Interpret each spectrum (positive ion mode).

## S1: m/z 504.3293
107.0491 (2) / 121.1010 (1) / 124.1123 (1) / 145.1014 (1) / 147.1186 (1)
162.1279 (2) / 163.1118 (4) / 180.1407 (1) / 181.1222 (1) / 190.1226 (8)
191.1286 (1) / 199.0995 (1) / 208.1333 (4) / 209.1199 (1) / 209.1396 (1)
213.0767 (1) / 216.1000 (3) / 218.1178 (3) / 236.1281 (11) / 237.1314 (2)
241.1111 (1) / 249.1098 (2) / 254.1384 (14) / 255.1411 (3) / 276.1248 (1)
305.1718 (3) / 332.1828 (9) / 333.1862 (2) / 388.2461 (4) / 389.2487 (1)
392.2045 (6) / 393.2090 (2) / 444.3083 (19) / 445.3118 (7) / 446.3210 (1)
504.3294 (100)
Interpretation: Mass differences fit C2H4O2 to 444.3083. Fragment formulas: 392.2045 C19H31NNaO6+, 332.1828 C17H27NNaO4+, 254.1384 C13H20NO4+, 236.1281 C13H18NO3+, 190.1226 C12H16NO+, 163.1118 C11H15O+. Ion formula probably C27H47NNaO6+. Confidence 0.61. Retention time: 5.7 min.

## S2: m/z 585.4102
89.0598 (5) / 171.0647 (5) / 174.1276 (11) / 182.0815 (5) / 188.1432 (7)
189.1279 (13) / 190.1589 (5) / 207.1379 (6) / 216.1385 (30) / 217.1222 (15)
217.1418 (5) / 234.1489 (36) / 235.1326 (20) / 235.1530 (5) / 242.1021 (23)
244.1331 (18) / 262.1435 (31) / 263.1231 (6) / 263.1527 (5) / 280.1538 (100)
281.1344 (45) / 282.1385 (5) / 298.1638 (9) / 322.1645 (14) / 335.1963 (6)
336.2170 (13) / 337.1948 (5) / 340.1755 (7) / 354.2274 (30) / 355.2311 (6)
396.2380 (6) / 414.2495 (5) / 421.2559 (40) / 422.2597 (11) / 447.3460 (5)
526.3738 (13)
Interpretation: Ranked ion formulas (unconfirmed): C31H57N2O8+ (96% of fragment height). Retention time: 5.7 min.

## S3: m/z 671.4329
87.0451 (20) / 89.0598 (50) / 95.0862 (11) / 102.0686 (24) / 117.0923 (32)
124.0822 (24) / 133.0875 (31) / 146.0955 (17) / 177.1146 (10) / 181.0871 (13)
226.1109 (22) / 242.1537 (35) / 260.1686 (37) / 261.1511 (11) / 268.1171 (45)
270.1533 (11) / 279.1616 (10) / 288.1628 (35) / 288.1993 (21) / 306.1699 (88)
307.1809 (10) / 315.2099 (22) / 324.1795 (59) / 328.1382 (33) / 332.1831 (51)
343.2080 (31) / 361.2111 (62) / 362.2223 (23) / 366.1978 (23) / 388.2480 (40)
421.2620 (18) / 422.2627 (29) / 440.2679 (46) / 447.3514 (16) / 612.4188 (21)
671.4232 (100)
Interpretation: Not annotated. Retention time: 5.7 min.

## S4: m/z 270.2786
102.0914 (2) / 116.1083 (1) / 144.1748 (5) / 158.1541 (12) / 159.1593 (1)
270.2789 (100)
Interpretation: [M+H]+ of C17H35NO; best candidate, uncertain: N-octylnonanamide, CCCCCCCCNC(=O)CCCCCCCC. Likely class: Fatty Acyls. Confidence 0.56. Retention time: 5.7 min.
Candidates for C17H35NO [M+H]+, with the chance of each: N-octylnonanamide, CCCCCCCCNC(=O)CCCCCCCC: 0.56; N-dodecylpentanamide, CCCCCCCCCCCCNC(=O)CCCC: 0.07; 7-methyl-N-octyloctanamide, CCCCCCCCNC(=O)CCCCCC(C)C: 0.04; other: 0.33

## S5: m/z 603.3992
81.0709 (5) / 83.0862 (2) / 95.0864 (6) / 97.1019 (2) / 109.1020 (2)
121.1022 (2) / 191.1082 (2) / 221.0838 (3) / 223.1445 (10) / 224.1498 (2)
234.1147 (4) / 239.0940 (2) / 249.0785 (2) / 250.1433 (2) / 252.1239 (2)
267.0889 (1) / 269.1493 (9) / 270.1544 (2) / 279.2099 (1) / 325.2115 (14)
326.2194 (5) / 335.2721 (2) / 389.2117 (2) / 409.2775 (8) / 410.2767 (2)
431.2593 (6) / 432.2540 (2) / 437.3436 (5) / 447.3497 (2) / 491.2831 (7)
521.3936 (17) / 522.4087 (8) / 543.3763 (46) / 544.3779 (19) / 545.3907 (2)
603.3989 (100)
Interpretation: Mass differences fit C2H4O2 to 543.3763. Retention time: 5.7 min.

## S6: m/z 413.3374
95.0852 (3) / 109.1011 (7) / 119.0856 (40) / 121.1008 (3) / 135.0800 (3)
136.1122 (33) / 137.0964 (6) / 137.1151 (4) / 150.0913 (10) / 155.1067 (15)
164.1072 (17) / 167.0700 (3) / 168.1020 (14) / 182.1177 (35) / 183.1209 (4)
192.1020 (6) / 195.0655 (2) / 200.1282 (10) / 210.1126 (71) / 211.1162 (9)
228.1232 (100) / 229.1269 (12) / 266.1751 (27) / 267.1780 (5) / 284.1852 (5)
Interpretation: Fragments: 228.1232 C11H18NO4+, 210.1126 C11H16NO3+. Ion formula probably C23H45N2O4+. Confidence 0.78. Retention time: 5.7 min.

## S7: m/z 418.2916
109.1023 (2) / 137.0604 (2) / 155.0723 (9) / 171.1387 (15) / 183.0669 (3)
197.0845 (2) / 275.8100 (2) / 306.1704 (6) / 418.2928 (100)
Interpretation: Ion formula probably C23H41NNaO4+. This ion alone may not settle the call. Confidence 0.74. Retention time: 5.7 min.

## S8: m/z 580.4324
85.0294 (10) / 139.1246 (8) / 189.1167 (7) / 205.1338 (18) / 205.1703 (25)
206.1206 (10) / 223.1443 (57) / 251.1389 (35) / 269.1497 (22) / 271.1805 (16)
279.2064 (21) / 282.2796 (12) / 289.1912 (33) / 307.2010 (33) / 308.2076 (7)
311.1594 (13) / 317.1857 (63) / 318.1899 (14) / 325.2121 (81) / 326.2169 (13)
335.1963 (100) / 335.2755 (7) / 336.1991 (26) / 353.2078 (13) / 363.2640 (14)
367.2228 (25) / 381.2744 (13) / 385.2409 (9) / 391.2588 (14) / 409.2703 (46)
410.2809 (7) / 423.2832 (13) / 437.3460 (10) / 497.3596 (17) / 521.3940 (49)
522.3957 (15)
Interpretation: Ranked ion formulas (unconfirmed): C32H58N3O6+ (92% of fragment height). Retention time: 5.7 min.

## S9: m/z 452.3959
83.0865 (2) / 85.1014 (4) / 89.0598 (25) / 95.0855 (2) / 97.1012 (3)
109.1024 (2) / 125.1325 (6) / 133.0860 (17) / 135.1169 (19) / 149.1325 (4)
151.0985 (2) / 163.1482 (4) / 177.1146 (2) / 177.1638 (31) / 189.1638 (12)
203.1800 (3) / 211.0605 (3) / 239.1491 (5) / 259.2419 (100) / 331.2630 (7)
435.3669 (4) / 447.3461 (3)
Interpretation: Main product ions: 239.1491 C10H23O6+, 189.1638 C14H21+, 177.1638 C13H21+, 163.1482 C12H19+, 135.1169 C10H15+, 125.1325 C9H17+. C24H54NO6+; most likely C24H50O6 as [M+NH4]+. No structure assigned. Confidence 0.75. Retention time: 5.7 min.
Candidates for C24H50O6 [M+NH4]+, with the chance of each: CCCCCCCCCCCCCCOCCOCCOCCOCCOCCO: 0.38; other: 0.62

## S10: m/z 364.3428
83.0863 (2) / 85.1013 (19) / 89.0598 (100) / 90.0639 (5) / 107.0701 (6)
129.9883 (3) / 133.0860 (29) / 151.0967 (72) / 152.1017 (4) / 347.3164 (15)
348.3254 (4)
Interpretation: Mass differences fit NH3 to 347.3164. Fragments: 151.0967 C6H15O4+, 85.1013 C6H13+. [M+NH4]+ of C20H42O4; a weak lead is 2-[2-(2-tetradecoxyethoxy)ethoxy]ethanol, CCCCCCCCCCCCCCOCCOCCOCCO or something close to it. Likely class: Organooxygen compounds. Confidence 0.61. Retention time: 5.7 min.
Candidates for C20H42O4 [M+NH4]+, with the chance of each: 2-[2-(2-tetradecoxyethoxy)ethoxy]ethanol, CCCCCCCCCCCCCCOCCOCCOCCO: 0.61; other: 0.39

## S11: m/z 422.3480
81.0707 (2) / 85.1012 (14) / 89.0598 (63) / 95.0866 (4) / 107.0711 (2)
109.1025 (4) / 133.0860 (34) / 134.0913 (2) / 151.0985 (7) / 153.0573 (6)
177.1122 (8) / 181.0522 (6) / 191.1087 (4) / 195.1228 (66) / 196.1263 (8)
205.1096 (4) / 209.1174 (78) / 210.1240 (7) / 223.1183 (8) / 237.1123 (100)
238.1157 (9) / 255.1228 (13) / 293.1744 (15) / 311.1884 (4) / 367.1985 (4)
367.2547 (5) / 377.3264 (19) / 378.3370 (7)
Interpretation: Mass differences fit CH3NO to 377.3264. Peaks explained: 209.1174 C12H17O3+, 195.1228 C8H19O5+. C22H48NO6+; most likely C22H44O6 as [M+NH4]+. No structure assigned. Confidence 0.81. Retention time: 5.8 min.
Candidates for C22H44O6 [M+NH4]+, with the chance of each: 2-[2-[2-(2-hydroxyethoxy)ethoxy]ethoxy]ethyl tetradecanoate, CCCCCCCCCCCCCC(=O)OCCOCCOCCOCCO: 0.38; other: 0.62

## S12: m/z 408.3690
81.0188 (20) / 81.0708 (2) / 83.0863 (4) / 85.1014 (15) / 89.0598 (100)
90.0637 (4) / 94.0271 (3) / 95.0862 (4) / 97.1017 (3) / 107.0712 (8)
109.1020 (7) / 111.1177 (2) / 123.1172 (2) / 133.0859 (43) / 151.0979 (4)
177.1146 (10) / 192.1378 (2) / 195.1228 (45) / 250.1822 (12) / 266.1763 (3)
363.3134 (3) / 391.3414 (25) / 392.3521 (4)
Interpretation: Mass differences fit NH3 to 391.3414. Peaks explained: 391.3414 C22H47O5+, 195.1228 C8H19O5+, 85.1014 C6H13+, 81.0188 CH5O4+. [M+NH4]+ of C22H46O5; a weak lead is 2-[2-[2-(2-tetradecoxyethoxy)ethoxy]ethoxy]ethanol, CCCCCCCCCCCCCCOCCOCCOCCOCCO or something close to it. Likely class: Organooxygen compounds. Confidence 0.68. Retention time: 5.8 min.
Candidates for C22H46O5 [M+NH4]+, with the chance of each: 2-[2-[2-(2-tetradecoxyethoxy)ethoxy]ethoxy]ethanol, CCCCCCCCCCCCCCOCCOCCOCCOCCO: 0.68; other: 0.32

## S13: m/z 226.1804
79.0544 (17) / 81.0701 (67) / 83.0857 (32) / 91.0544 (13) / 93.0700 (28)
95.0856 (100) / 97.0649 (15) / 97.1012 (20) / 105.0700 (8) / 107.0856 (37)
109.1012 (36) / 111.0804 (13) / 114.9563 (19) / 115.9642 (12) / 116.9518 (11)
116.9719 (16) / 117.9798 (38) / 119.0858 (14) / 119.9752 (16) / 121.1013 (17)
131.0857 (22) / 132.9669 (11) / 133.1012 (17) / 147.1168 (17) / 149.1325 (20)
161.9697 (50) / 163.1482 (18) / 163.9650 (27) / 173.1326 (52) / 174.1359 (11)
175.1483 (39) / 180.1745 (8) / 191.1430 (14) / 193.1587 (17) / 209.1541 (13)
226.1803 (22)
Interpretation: Mass differences fit NH3 to 209.1541, H2O + NH3 to 191.1430. The ion is C13H24NO2+. This scan alone may not settle the call. Confidence 0.93. Retention time: 5.8 min.

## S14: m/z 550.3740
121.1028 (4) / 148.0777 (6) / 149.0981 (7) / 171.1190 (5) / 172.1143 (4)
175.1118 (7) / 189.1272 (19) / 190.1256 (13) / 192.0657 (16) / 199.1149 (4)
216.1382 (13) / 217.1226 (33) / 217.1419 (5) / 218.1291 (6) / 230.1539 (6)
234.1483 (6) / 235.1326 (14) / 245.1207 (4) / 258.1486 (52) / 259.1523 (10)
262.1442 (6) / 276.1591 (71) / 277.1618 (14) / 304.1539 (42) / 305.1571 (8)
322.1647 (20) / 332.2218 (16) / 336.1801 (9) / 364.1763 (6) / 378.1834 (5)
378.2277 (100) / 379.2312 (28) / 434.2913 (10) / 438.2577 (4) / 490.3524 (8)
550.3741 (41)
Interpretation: Ion formula probably C31H52NO7+. This scan alone may not settle the call. Confidence 0.79. Retention time: 5.8 min.

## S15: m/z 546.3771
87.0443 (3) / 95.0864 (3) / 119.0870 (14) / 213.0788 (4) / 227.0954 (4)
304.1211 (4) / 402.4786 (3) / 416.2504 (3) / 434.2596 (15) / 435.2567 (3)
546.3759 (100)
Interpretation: Ion formula probably C32H52NO6+. This scan alone may not settle the call. Retention time: 5.8 min.

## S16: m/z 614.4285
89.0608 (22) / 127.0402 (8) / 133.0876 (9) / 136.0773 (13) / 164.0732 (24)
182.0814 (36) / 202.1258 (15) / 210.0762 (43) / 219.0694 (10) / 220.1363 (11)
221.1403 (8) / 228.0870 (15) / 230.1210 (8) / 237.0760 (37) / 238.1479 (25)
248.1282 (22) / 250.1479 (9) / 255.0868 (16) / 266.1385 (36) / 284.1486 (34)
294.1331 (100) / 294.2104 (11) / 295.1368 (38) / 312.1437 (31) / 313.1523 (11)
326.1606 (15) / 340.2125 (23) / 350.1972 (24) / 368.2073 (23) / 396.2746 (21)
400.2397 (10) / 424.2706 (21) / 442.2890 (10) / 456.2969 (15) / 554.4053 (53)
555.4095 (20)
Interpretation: Mass differences fit C2H4O2 to 554.4053. Retention time: 5.8 min.

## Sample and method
Organism or sample type: Zea mays
Instrument: Q-Exactive
Preparation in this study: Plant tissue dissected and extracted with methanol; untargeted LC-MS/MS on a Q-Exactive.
Material: corn plant tissue
Extract: methanol
Treatment: untreated control
Study: Corn-Bacillus Interaction V
Keywords: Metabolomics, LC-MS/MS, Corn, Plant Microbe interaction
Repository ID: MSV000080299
